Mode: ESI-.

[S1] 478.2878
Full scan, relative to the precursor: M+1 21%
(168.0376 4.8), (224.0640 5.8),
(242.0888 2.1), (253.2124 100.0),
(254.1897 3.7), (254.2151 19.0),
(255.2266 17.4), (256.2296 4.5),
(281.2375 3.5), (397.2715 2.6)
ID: Ion C23H45NO7P-, likely [M-H]- of C23H46NO7P; structure open. Much of the strong signal is not assigned to this ion. RT 503 s. CE 35.8.

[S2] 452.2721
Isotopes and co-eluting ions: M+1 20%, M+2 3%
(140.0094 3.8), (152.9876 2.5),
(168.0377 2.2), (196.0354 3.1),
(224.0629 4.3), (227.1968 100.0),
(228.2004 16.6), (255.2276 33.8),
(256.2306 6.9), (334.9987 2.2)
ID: Ion formula probably C21H43NO7P-. A better scan would help confirm this. Much of the strong signal is not assigned to this ion. RT 503 s. CE 34.

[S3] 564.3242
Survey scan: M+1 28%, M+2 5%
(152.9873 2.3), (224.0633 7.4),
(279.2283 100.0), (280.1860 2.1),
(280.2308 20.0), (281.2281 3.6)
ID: The ion is C27H51NO9P-. A better scan would help confirm this. Much of the strong signal is not assigned to this ion. RT 506 s. CE 43.

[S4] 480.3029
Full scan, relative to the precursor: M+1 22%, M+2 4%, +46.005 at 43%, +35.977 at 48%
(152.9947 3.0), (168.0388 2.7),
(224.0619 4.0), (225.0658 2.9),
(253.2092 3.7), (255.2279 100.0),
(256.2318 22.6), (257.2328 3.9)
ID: Ion formula probably C23H47NO7P-. Much of the strong signal is not assigned to this ion. RT 507 s. CE 36.

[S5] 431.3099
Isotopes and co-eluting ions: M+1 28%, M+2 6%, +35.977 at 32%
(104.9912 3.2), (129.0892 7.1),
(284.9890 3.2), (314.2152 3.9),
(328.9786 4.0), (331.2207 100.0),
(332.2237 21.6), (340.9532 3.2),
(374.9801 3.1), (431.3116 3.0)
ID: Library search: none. Candidate ion formulas, none certain: C22H43N2O6-, score 0.13. RT 507 s. CE 32.

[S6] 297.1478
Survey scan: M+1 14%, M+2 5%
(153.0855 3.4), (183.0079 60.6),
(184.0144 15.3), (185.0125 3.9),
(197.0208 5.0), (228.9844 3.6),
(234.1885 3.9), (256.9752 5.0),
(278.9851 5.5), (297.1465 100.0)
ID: Ion formula probably C19H21O3-. A better scan would help confirm this. RT 507 s. CE 21.

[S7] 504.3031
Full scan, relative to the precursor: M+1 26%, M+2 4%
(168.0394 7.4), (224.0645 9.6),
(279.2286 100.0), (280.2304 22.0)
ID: The ion is C25H47NO7P-. A better scan would help confirm this. RT 510 s. CE 38.

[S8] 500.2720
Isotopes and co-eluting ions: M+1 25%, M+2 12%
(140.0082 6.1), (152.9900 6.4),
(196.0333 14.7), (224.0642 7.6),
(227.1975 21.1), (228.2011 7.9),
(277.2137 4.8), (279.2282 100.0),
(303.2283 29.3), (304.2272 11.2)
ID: A weak lead: LPE 18:1, C23H46NO7P, [M+Na-2H]-. Another ion of the same compound would help confirm this. RT 510 s. CE 38.

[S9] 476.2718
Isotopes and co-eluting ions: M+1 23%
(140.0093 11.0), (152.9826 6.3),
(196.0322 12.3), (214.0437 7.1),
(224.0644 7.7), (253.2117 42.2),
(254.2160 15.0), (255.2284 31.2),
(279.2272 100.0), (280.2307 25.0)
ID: Ion formula probably C23H43NO7P-. A better scan would help confirm this. RT 510 s. CE 36.

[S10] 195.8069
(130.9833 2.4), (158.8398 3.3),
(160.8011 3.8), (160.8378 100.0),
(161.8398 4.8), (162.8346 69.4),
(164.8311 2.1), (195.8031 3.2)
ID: Reads as inorganic or metal-containing ion. RT 510 s. CE 13.2.

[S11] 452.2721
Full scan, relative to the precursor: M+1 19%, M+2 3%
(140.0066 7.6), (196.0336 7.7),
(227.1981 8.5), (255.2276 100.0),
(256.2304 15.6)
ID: The ion is C21H43NO7P-. A better scan would help confirm this. RT 513 s. CE 34.

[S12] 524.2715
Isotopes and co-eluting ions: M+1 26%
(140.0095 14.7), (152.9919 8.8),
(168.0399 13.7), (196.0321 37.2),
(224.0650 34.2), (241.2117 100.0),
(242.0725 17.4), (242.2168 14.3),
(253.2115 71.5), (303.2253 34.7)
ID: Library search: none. Formula: undetermined. RT 513 s. CE 39.

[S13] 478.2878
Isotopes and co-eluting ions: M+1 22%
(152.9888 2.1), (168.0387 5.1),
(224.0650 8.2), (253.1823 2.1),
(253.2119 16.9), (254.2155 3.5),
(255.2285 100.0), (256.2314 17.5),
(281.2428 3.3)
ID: Ion formula probably C23H45NO7P-. A better scan would help confirm this. Much of the strong signal is not assigned to this ion. RT 513 s. CE 35.8.

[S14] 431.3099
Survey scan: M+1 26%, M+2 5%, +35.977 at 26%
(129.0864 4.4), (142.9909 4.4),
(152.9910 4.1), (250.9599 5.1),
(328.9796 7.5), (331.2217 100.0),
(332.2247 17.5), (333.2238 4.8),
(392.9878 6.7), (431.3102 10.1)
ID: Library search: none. Candidate ion formulas, none certain: C22H43N2O6-, score 0.16. RT 517 s. CE 32.

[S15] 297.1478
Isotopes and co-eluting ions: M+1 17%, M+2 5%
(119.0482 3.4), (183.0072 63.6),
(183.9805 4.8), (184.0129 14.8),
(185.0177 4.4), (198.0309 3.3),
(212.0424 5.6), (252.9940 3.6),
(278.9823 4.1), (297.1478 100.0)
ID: Ion formula probably C19H21O3-. A better scan would help confirm this. RT 517 s. CE 21.

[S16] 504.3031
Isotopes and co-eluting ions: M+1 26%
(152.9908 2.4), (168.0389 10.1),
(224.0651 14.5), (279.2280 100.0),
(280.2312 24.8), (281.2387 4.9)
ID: The ion is C25H47NO7P-. A better scan would help confirm this. RT 520 s. CE 38.

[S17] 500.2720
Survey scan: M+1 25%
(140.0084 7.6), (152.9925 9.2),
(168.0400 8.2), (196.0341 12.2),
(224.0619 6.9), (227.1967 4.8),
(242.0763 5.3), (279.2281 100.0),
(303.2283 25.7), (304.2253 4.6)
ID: A weak lead: LPE 18:1, C23H46NO7P, [M+Na-2H]-. Another ion of the same compound would help confirm this. RT 520 s. CE 38.

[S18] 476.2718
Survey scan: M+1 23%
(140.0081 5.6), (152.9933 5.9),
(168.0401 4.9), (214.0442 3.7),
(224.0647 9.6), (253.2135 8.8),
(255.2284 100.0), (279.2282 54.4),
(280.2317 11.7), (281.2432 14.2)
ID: Ion formula probably C23H43NO7P-. A better scan would help confirm this. Much of the strong signal is not assigned to this ion. RT 520 s. CE 36.

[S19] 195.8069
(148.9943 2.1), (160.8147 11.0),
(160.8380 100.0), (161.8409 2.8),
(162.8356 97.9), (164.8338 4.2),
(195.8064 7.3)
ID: Reads as inorganic or metal-containing ion. RT 520 s. CE 13.2.

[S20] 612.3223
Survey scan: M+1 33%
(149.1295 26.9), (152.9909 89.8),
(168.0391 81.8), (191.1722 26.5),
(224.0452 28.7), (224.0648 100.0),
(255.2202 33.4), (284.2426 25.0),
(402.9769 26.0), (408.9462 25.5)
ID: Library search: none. Formula: undetermined. RT 524 s. CE 47.

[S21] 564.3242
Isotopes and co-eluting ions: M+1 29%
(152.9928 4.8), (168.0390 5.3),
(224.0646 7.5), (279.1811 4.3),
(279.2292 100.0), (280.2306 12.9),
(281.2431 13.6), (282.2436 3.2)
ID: A weak lead: LPC 18:2, C26H50NO7P, [M+HCOO]-. RT 527 s. CE 43.

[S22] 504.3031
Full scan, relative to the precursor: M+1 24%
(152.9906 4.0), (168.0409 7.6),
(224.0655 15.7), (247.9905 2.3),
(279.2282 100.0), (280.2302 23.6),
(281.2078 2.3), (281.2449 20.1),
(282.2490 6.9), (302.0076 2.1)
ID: Ion formula probably C25H47NO7P-. A better scan would help confirm this. RT 530 s. CE 38.

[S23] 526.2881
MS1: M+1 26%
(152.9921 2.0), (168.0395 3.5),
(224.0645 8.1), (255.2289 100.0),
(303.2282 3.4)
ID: The ion is C25H46NNaO7P-. Another ion of the same compound would help confirm this. Much of the strong signal is not assigned to this ion. RT 531 s. CE 40.

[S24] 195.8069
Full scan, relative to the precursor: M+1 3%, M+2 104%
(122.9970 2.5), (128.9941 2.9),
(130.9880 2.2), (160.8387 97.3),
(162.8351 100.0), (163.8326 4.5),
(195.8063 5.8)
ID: Reads as inorganic or metal-containing ion. RT 532 s. CE 13.2.

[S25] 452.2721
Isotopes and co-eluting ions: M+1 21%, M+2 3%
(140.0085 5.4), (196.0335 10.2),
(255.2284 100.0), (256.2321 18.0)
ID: Ion formula probably C21H43NO7P-. The call may need more than this one scan. RT 534 s. CE 34.

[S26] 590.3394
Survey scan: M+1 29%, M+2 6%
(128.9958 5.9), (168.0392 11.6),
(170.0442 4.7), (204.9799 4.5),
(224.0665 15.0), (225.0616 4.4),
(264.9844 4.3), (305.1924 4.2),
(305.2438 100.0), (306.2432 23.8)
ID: Ion formula probably C29H53NO9P-. A better scan would help confirm this. Much of the strong signal is not assigned to this ion. RT 535 s. CE 45.

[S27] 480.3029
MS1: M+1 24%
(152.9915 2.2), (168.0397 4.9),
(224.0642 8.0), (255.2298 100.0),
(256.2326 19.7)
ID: Ion C23H47NO7P-, likely [M-H]- of C23H48NO7P; structure open. RT 537 s. CE 36.
Possible structures for C23H48NO7P [M-H]- (probability): CCCCCCCCCCCCCCCC(=O)OCC(O)COP(=O)(O)OCCN(C)C: 26%; CCCCCCCCCCCCCCCC(=O)OC(COCC)COP(=O)(O)OCCN: 5%; not listed: 69%

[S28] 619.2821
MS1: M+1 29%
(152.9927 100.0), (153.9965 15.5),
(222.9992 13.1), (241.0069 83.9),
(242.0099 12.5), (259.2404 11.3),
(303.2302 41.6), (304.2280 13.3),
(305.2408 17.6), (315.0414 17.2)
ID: Main product ions: 303.2302 C20H31O2-, 259.2404 C19H31-, 222.9992 C6H8O7P-. The ion is C29H48O12P-. RT 538 s. CE 47.

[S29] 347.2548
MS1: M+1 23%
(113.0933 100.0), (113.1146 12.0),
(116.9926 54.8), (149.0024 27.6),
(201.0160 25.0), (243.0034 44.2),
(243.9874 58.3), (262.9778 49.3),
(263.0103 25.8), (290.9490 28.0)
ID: Ion formula probably C22H35O3-. A better scan would help confirm this. Much of the strong signal is not assigned to this ion. RT 540 s. CE 25.

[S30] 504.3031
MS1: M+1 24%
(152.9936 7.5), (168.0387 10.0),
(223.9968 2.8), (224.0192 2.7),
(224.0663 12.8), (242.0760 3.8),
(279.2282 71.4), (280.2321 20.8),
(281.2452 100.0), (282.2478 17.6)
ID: The ion is C25H47NO7P-. A better scan would help confirm this. RT 540 s. CE 38.

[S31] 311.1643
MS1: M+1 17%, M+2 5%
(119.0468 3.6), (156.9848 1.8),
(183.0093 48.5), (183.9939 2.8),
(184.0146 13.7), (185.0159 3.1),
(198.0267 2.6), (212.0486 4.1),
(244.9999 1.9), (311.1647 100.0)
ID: The ion is C17H27O3S-. A better scan would help confirm this. RT 540 s. CE 22.

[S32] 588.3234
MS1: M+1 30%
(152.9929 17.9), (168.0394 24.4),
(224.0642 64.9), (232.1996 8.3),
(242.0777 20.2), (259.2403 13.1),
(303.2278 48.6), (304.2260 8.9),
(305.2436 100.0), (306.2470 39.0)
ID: Ion formula probably C27H52NNaO9P-. Another ion of the same compound would help confirm this. RT 540 s. CE 44.6.

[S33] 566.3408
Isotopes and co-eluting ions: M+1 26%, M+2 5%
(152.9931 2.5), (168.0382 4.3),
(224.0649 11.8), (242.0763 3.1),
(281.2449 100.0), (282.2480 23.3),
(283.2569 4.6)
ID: A weak lead: LPC 18:1, C26H52NO7P, [M+HCOO]-. RT 544 s. CE 43.

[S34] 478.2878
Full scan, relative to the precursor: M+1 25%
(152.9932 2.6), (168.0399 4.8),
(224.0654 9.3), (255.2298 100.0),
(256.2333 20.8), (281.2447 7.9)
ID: Ion C23H45NO7P-, likely [M-H]- of C23H46NO7P; structure open. A better scan would help confirm this. RT 544 s. CE 35.8.

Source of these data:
Source: Homo sapiens
Mass spectrometer: Agilent 6550 QTOF
Material: follicular fluid
Clinical group: unexplained infertility
Method: RPLC negative mode
Sample: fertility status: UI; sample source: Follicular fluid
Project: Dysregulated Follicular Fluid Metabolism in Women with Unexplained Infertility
